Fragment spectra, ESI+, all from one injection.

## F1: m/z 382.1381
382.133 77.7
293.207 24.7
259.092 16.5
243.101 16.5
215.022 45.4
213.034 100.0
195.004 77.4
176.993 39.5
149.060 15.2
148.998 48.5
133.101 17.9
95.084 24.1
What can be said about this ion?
Candidate ion formulas, none certain: C13H25N3O8P+ 0.12. Retention time: 5.9 min.

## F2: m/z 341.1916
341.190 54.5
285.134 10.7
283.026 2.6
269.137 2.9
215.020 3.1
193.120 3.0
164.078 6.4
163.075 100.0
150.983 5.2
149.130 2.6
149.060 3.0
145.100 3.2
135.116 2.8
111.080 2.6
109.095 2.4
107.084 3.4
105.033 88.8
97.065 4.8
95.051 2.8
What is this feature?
Candidate ion formulas, none certain: C13H29N2O8+ 0.09. Retention time: 5.9 min.

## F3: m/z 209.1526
209.153 9.2 (C13H21O2+ (precursor))
150.062 2.1
149.059 45.9
105.034 100.0 (C7H5O+)
95.049 10.6 (C6H7O+)
77.040 7.5 (C6H5+)
What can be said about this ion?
Ion formula probably C13H21O2+. A better scan would help confirm this. Retention time: 6.0 min.

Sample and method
Species: Homo sapiens
MS platform: maXis
Preparation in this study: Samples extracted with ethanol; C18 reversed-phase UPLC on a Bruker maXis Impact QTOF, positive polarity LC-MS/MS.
Method: C18 RP-UPLC maXis Impact positive mode
Material: oral cavity swab
Clinical group: healthy late preterm infant
